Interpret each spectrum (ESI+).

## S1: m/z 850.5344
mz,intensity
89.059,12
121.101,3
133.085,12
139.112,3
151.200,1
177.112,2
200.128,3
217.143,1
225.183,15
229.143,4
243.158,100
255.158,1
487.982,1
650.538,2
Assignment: Fragments with one fitting formula: 133.085 C6H13O3+, 89.059 C4H9O2+. Retention time: 7.9 min.

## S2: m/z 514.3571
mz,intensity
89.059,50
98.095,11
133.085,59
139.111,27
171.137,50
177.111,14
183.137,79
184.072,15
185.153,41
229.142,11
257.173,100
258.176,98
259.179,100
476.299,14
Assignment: Likely formula C24H48O10 ([M+NH4]+, ion C24H52NO10+). Confidence 0.92. Retention time: 8.2 min.
Peak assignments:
  89.059 = C4H9O2+
  133.085 = C6H13O3+
  139.111 = C9H15O+
  171.137 = C10H19O2+
  177.111 = C8H17O4+
  183.137 = C11H19O2+
  184.072 = C9H12O4+•
  185.153 = C11H21O2+
  229.142 = C12H21O4+
  257.173 = C14H25O4+

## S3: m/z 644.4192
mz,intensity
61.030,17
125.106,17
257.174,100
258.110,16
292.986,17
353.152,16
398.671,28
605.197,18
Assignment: The ion is C30H62NO13+. A better scan would help confirm this. Retention time: 8.3 min.

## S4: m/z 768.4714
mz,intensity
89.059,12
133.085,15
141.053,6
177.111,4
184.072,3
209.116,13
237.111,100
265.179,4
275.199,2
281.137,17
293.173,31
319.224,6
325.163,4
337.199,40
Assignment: Fragments with one fitting formula: 141.053 C7H9O3+, 133.085 C6H13O3+, 89.059 C4H9O2+. Retention time: 8.4 min.

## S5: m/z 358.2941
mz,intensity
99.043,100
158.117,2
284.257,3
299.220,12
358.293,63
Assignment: Likely formula C20H40NO4 ([M]+, ion C20H40NO4+). Confidence 0.74. Retention time: 8.5 min.
Candidates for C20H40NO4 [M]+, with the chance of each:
  CCCCCCCCCCCC(=O)OC(CC[N+](C)(C)C)CC(=O)O (in silico) (0.13)
  other (0.87)
Peak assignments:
  99.043 = C5H7O2+
  299.220 = C17H31O4+ (loss of C3H9N)
  358.293 = C20H40NO4+ precursor

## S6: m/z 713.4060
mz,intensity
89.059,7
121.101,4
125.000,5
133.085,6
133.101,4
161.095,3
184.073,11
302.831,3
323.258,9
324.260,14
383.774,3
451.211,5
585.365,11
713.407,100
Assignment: Fragments with one fitting formula: 133.101 C10H13+, 133.085 C6H13O3+, 89.059 C4H9O2+. Often a marker: 133.085 (polyethylene glycol unit), 89.059 (polyethylene glycol unit); isomers are possible. Retention time: 8.7 min.

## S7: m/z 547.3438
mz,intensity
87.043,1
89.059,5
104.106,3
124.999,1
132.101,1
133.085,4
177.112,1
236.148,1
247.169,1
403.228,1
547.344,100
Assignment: Fragments with one fitting formula: 133.085 C6H13O3+, 132.101 C6H14NO2+, 104.106 C5H14NO+, 89.059 C4H9O2+, 87.043 C4H7O2+. Often a marker: 133.085 (polyethylene glycol unit), 104.106 (choline), 89.059 (polyethylene glycol unit); isomers are possible. Retention time: 8.9 min.

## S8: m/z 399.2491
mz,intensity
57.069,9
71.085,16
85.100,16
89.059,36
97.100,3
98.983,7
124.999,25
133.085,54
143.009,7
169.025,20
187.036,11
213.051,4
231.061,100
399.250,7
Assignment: [M+H]+ of C18H39O7P; a weak lead is 2-[2-(2-dodecoxyethoxy)ethoxy]ethyl dihydrogen phosphate, CCCCCCCCCCCCOCCOCCOCCOP(=O)(O)O or something close to it. Likely class: Organic phosphoric acids and derivatives. Confidence 0.51. Retention time: 8.9 min.
Candidates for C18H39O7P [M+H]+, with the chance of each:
  2-[2-(2-dodecoxyethoxy)ethoxy]ethyl dihydrogen phosphate, CCCCCCCCCCCCOCCOCCOCCOP(=O)(O)O (0.39)
  other (0.61)
Peak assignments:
  57.069 = C4H9+
  71.085 = C5H11+
  85.100 = C6H13+
  89.059 = C4H9O2+
  98.983 = H4O4P+
  124.999 = C2H6O4P+
  133.085 = C6H13O3+
  143.009 = C2H8O5P+
  169.025 = C4H10O5P+
  187.036 = C4H12O6P+
  231.061 = C6H16O7P+
  399.250 = C18H40O7P+ precursor

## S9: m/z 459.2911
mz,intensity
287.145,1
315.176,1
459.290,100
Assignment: Likely formula C22H44O8 ([M+Na]+, ion C22H44NaO8+). A better scan would help confirm this. Confidence 0.92. Retention time: 8.9 min.
Candidates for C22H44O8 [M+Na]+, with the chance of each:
  CCCCCCCC(=O)OCCOCCOCCOCCOCCOCCOCC (0.21)
  CCCCC(CC)C(=O)OCCOCCOCCOCCOCCOCCOCC (0.06)
  other (0.73)
Peak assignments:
  287.145 = C12H24NaO6+
  315.176 = C14H28NaO6+
  459.290 = C22H44NaO8+ precursor

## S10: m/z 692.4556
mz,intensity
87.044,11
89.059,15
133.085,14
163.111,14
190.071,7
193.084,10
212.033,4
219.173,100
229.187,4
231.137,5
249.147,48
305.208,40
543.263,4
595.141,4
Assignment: Formula candidates: C35H66NO12+ 0.67. The first would be C35H62O12 as [M+NH4]+. Assuming C35H66NO12+: main product ions: 305.208 C19H29O3+, 249.147 C15H21O3+, 231.137 C15H19O2+, 219.173 C15H23O+, 193.084 C11H13O3+, 163.111 C11H15O+, 133.085 C6H13O3+, 89.059 C4H9O2+, 87.044 C4H7O2+. Retention time: 9.0 min.

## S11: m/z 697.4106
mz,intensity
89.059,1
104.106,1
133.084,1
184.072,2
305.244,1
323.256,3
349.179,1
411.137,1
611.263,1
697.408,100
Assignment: Fragments with one fitting formula: 104.106 C5H14NO+, 89.059 C4H9O2+. Often a marker: 104.106 (choline), 89.059 (polyethylene glycol unit); isomers are possible. Retention time: 9.0 min.

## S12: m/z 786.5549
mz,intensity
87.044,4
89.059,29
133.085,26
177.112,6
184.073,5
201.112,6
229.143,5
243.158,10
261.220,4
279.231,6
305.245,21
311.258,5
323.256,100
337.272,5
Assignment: Fragments with one fitting formula: 133.085 C6H13O3+, 89.059 C4H9O2+. Often a marker: 133.085 (polyethylene glycol unit), 89.059 (polyethylene glycol unit); isomers are possible. Retention time: 9.2 min.

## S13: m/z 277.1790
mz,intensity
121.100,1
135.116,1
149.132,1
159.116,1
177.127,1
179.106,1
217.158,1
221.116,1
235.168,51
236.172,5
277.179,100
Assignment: Likely formula C17H24O3 ([M+H]+, ion C17H25O3+). Confidence 0.73. Retention time: 9.5 min.
Candidates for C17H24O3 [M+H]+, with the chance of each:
  (3,6-ditert-butyl-2-formylphenyl) acetate, CC(=O)Oc1c(C(C)(C)C)ccc(C(C)(C)C)c1C=O (0.09)
  (2,6-ditert-butyl-4-formylphenyl) acetate, CC(=O)Oc1c(C(C)(C)C)cc(C=O)cc1C(C)(C)C (0.04)
  CC(=O)OC=C1C=C(C(C)(C)C)C(=O)C(C(C)(C)C)=C1 (0.03)
  other (0.84)
Peak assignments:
  235.168 = C15H23O2+ (loss of C2H2O)
  277.179 = C17H25O3+ precursor

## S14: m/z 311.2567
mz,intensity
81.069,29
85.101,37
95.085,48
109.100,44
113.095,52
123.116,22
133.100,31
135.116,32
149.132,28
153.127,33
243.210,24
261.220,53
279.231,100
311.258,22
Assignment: Likely formula C19H34O3 ([M+H]+, ion C19H35O3+). Likely class: Fatty Acyls. Confidence 0.92. Retention time: 10.0 min.
Peak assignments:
  81.069 = C6H9+
  85.101 = C6H13+
  95.085 = C7H11+
  109.100 = C8H13+
  113.095 = C7H13O+
  123.116 = C9H15+
  133.100 = C10H13+
  135.116 = C10H15+
  149.132 = C11H17+
  153.127 = C10H17O+
  243.210 = C18H27+ (loss of CH8O3)
  261.220 = C18H29O+ (loss of CH6O2)
  279.231 = C18H31O2+ (loss of CH4O)
  311.258 = C19H35O3+ precursor

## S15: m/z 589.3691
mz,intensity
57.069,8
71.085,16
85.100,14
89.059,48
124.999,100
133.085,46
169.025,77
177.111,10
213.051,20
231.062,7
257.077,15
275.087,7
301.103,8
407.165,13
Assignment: Likely formula C27H57O11P ([M+H]+, ion C27H58O11P+). Likely class: Organic phosphoric acids and derivatives. Confidence 0.80. Retention time: 10.1 min.
Candidates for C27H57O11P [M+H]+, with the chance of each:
  CCCCCCCCCCCCCOCCOCCOCCOCCOCCOCCOCCOP(=O)(O)O (in silico) (0.06)
  CC(C)CCCCCCCCCCOCCOCCOCCOCCOCCOCCOCCOP(=O)(O)O (in silico) (0.04)
  other (0.90)
Peak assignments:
  57.069 = C4H9+
  71.085 = C5H11+
  85.100 = C6H13+
  89.059 = C4H9O2+
  124.999 = C2H6O4P+
  133.085 = C6H13O3+
  169.025 = C4H10O5P+
  177.111 = C8H17O4+
  213.051 = C6H14O6P+
  231.062 = C6H16O7P+
  257.077 = C8H18O7P+
  275.087 = C8H20O8P+
  301.103 = C10H22O8P+
  407.165 = C14H32O11P+

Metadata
Source given for the study: environmental samples
MS platform: LTQ Orbitrap Elite
Sample: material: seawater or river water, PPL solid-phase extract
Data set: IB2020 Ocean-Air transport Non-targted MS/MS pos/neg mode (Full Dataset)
